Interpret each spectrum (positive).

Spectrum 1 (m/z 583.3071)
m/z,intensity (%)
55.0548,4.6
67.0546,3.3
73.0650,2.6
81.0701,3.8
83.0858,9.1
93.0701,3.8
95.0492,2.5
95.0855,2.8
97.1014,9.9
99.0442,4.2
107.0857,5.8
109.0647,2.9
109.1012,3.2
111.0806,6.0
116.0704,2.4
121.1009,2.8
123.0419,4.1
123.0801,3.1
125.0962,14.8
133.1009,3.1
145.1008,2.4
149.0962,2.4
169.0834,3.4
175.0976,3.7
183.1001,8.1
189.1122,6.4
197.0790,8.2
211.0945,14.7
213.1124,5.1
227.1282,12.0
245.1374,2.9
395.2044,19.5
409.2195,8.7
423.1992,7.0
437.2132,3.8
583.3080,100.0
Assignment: Ion formula probably C28H48NaO11+. (p = 0.57). RT = 277 s.
Assigned peaks: 583.3080 C28H48NaO11+ (precursor); 437.2132 C21H34NaO8+ loss of C7H14O3; 423.1992 C20H32NaO8+ loss of C8H16O3; 409.2195 C20H34NaO7+ loss of C8H14O4; 227.1282 C12H19O4+; 213.1124 C11H17O4+; 211.0945 C9H16NaO4+; 197.0790 C8H14NaO4+; 189.1122 C9H17O4+; 183.1001 C8H16NaO3+; 175.0976 C8H15O4+; 169.0834 C7H14NaO3+; 149.0962 C10H13O+; 145.1008 C11H13+; 123.0419 C5H8NaO2+; 111.0806 C7H11O+; 109.1012 C8H13+; 109.0647 C7H9O+; 107.0857 C8H11+; 99.0442 C5H7O2+; 97.1014 C7H13+; 95.0855 C7H11+; 95.0492 C6H7O+; 93.0701 C7H9+; 83.0858 C6H11+; 81.0701 C6H9+; 73.0650 C4H9O+; 67.0546 C5H7+; 55.0548 C4H7+

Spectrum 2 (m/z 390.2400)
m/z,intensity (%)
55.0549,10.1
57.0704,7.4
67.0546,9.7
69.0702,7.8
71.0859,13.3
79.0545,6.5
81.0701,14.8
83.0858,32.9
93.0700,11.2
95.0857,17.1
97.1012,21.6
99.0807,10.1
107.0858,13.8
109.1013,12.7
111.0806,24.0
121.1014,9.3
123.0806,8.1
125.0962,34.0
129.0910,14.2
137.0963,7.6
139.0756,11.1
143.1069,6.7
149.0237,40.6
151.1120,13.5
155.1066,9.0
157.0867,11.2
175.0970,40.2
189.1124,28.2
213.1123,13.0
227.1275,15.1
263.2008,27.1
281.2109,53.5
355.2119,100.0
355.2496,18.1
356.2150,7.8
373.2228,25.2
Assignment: Fragments with one fitting formula: 157.0867 C8H13O3+, 143.1069 C8H15O2+, 109.1013 C8H13+, 107.0858 C8H11+, 99.0807 C6H11O+, 97.1012 C7H13+, 95.0857 C7H11+, 93.0700 C7H9+, 83.0858 C6H11+, 81.0701 C6H9+, 79.0545 C6H7+, 71.0859 C5H11+, 69.0702 C5H9+, 67.0546 C5H7+, 57.0704 C4H9+, 55.0549 C4H7+. No formula scored well. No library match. RT = 278 s

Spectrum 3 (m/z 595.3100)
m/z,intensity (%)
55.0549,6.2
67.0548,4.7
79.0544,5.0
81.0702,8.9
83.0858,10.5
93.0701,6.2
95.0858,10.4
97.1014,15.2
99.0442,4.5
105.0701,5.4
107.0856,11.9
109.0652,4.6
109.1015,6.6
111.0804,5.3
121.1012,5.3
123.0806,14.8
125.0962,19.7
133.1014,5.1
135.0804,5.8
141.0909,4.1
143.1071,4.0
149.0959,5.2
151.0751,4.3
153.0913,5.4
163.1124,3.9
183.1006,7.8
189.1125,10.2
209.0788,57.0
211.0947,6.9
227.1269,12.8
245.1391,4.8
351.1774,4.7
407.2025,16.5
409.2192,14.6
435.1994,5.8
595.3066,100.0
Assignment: Fragments with one fitting formula: 163.1124 C11H15O+, 143.1071 C8H15O2+, 109.1015 C8H13+, 109.0652 C7H9O+, 107.0856 C8H11+, 105.0701 C8H9+, 97.1014 C7H13+, 95.0858 C7H11+, 93.0701 C7H9+, 83.0858 C6H11+, 81.0702 C6H9+, 79.0544 C6H7+, 67.0548 C5H7+, 55.0549 C4H7+. No formula scored well. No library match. RT = 280 s

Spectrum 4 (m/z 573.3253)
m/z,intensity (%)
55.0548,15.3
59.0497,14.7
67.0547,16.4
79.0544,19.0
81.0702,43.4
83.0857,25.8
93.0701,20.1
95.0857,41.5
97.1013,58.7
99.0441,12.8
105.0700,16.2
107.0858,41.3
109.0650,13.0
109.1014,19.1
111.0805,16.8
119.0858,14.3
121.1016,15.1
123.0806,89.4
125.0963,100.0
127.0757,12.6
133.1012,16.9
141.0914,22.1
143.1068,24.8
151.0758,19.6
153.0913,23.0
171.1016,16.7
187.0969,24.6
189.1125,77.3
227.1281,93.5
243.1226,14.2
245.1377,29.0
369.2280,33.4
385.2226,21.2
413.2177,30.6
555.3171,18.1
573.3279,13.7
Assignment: Precursor loses H2O to 555.3171. Formula candidates: C29H49O11+, score 0.65; C27H50NaO11+, score 0.09. Assuming C29H49O11+: fragments: 555.3171 C29H47O10+, 413.2177 C21H33O8+, 385.2226 C20H33O7+, 369.2280 C20H33O6+, 245.1377 C12H21O5+, 243.1226 C12H19O5+, 227.1281 C12H19O4+, 189.1125 C9H17O4+, 187.0969 C9H15O4+, 171.1016 C9H15O3+, 153.0913 C9H13O2+, 151.0758 C9H11O2+, 143.1068 C8H15O2+, 141.0914 C8H13O2+, 127.0757 C7H11O2+, 119.0858 C9H11+, 111.0805 C7H11O+, 109.1014 C8H13+, 109.0650 C7H9O+, 107.0858 C8H11+, 105.0700 C8H9+, 99.0441 C5H7O2+, 97.1013 C7H13+, 95.0857 C7H11+, 93.0701 C7H9+, 83.0857 C6H11+, 81.0702 C6H9+, 79.0544 C6H7+, 67.0547 C5H7+, 59.0497 C3H7O+, 55.0548 C4H7+. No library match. RT = 280 s

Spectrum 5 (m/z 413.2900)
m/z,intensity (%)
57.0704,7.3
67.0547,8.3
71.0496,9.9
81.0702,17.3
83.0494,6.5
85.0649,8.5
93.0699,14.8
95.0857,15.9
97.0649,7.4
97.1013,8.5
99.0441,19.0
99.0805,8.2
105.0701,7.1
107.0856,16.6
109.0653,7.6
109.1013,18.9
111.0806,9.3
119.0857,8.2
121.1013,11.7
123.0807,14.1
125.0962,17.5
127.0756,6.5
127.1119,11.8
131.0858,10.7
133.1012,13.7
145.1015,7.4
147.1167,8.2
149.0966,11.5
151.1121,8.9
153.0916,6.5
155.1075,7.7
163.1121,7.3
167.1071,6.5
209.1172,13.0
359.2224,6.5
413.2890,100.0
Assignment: Ion formula probably C23H41O6+. (p = 0.78). RT = 281 s.
Assigned peaks: 413.2890 C23H41O6+ (precursor); 209.1172 C12H17O3+; 167.1071 C10H15O2+; 163.1121 C11H15O+; 155.1075 C9H15O2+; 153.0916 C9H13O2+; 151.1121 C10H15O+; 149.0966 C10H13O+; 147.1167 C11H15+; 145.1015 C11H13+; 131.0858 C10H11+; 127.1119 C8H15O+; 127.0756 C7H11O2+; 119.0857 C9H11+; 111.0806 C7H11O+; 109.1013 C8H13+; 109.0653 C7H9O+; 107.0856 C8H11+; 105.0701 C8H9+; 99.0805 C6H11O+; 99.0441 C5H7O2+; 97.1013 C7H13+; 97.0649 C6H9O+; 95.0857 C7H11+; 93.0699 C7H9+; 85.0649 C5H9O+; 83.0494 C5H7O+; 81.0702 C6H9+; 71.0496 C4H7O+; 67.0547 C5H7+; 57.0704 C4H9+

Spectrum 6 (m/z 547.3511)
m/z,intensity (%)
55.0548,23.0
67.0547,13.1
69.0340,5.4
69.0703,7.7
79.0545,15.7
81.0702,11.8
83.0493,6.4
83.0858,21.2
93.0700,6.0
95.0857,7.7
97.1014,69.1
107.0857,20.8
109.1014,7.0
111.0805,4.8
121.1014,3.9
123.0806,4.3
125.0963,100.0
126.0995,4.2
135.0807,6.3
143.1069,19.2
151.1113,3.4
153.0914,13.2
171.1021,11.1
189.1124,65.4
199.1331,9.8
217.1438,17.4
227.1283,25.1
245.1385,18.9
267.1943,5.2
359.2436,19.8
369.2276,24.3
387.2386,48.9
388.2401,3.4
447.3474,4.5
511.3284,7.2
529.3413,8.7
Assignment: Ion formula probably C28H51O10+. This ion alone may not settle the call. (p = 0.58). RT = 281 s.
Assigned peaks: 511.3284 C28H47O8+ loss of 2 H2O; 387.2386 C20H35O7+ loss of C8H16O3; 369.2276 C20H33O6+ loss of C8H18O4; 359.2436 C19H35O6+ loss of C9H16O4; 267.1943 C16H27O3+; 245.1385 C12H21O5+; 227.1283 C12H19O4+; 217.1438 C11H21O4+; 199.1331 C11H19O3+; 189.1124 C9H17O4+; 171.1021 C9H15O3+; 153.0914 C9H13O2+; 143.1069 C8H15O2+; 111.0805 C7H11O+; 109.1014 C8H13+; 107.0857 C8H11+; 97.1014 C7H13+; 95.0857 C7H11+; 93.0700 C7H9+; 83.0858 C6H11+; 83.0493 C5H7O+; 81.0702 C6H9+; 79.0545 C6H7+; 69.0703 C5H9+; 69.0340 C4H5O+; 67.0547 C5H7+; 55.0548 C4H7+

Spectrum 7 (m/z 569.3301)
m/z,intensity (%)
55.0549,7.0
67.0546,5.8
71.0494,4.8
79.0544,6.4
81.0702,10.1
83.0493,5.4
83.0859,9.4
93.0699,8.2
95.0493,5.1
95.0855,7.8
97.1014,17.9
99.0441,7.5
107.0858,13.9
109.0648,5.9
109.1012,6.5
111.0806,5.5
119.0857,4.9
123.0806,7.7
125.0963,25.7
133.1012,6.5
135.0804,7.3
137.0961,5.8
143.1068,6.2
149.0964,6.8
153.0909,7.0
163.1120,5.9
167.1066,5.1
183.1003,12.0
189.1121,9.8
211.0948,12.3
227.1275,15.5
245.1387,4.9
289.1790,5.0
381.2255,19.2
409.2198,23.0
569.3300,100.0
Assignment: Ion formula probably C28H50NaO10+. RT = 281 s.
Assigned peaks: 569.3300 C28H50NaO10+ (precursor); 409.2198 C20H34NaO7+ loss of C8H16O3; 245.1387 C12H21O5+; 227.1275 C12H19O4+; 211.0948 C9H16NaO4+; 189.1121 C9H17O4+; 183.1003 C8H16NaO3+; 167.1066 C10H15O2+; 163.1120 C11H15O+; 153.0909 C9H13O2+; 149.0964 C10H13O+; 143.1068 C8H15O2+; 137.0961 C9H13O+; 119.0857 C9H11+; 111.0806 C7H11O+; 109.1012 C8H13+; 109.0648 C7H9O+; 107.0858 C8H11+; 99.0441 C5H7O2+; 97.1014 C7H13+; 95.0855 C7H11+; 95.0493 C6H7O+; 93.0699 C7H9+; 83.0859 C6H11+; 83.0493 C5H7O+; 81.0702 C6H9+; 79.0544 C6H7+; 71.0494 C4H7O+; 67.0546 C5H7+; 55.0549 C4H7+

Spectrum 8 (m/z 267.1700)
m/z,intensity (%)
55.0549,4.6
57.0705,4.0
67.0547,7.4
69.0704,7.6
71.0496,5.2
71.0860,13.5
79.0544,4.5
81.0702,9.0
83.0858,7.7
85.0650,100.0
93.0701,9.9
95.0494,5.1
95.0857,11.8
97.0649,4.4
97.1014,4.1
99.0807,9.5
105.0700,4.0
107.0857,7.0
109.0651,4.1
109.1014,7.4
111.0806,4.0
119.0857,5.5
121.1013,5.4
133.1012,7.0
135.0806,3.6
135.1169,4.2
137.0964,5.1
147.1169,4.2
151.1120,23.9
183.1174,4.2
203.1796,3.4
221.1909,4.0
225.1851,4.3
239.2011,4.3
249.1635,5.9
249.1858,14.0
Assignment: Ion formula probably C12H28O4P+. This spectrum alone may not be enough to confirm it. (p = 0.56). RT = 281 s.
Assigned peaks: 151.1120 C10H15O+ loss of C2H13O3P; 147.1169 C11H15+ loss of CH13O4P; 137.0964 C9H13O+ loss of C3H15O3P; 135.1169 C10H15+ loss of C2H13O4P; 119.0857 C9H11+ loss of C3H17O4P; 111.0806 C7H11O+ loss of C5H17O3P; 109.1014 C8H13+ loss of C4H15O4P; 109.0651 C7H9O+ loss of C5H19O3P; 107.0857 C8H11+ loss of C4H17O4P; 99.0807 C6H11O+ loss of C6H17O3P; 97.1014 C7H13+ loss of C5H15O4P; 97.0649 C6H9O+ loss of C6H19O3P; 95.0857 C7H11+ loss of C5H17O4P; 95.0494 C6H7O+ loss of C6H21O3P; 93.0701 C7H9+ loss of C5H19O4P; 85.0650 C5H9O+ loss of C7H19O3P; 83.0858 C6H11+ loss of C6H17O4P; 81.0702 C6H9+ loss of C6H19O4P; 79.0544 C6H7+ loss of C6H21O4P; 71.0860 C5H11+ loss of C7H17O4P; 71.0496 C4H7O+ loss of C8H21O3P; 69.0704 C5H9+ loss of C7H19O4P; 67.0547 C5H7+; 57.0705 C4H9+; 55.0549 C4H7+
Possible structures for C12H27O4P [M+H]+ (probability): Tributyl phosphate, CCCCOP(=O)(OCCCC)OCCCC, p=0.13; Triisobutyl phosphate, CC(C)COP(=O)(OCC(C)C)OCC(C)C, p=0.05; something else, p=0.82

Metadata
Organism or sample type: Homo sapiens
MS platform: Q Exactive
Study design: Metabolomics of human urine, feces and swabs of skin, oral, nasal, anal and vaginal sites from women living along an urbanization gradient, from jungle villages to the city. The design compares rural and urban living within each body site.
Clinical group: healthy
Material: vagina
Extract: ethanol-water (9:1)
Method: C18 positive ESI, Q Exactive
Title: Amerindians UrbanizationGradient
Tags: feces, urine, skin, urban
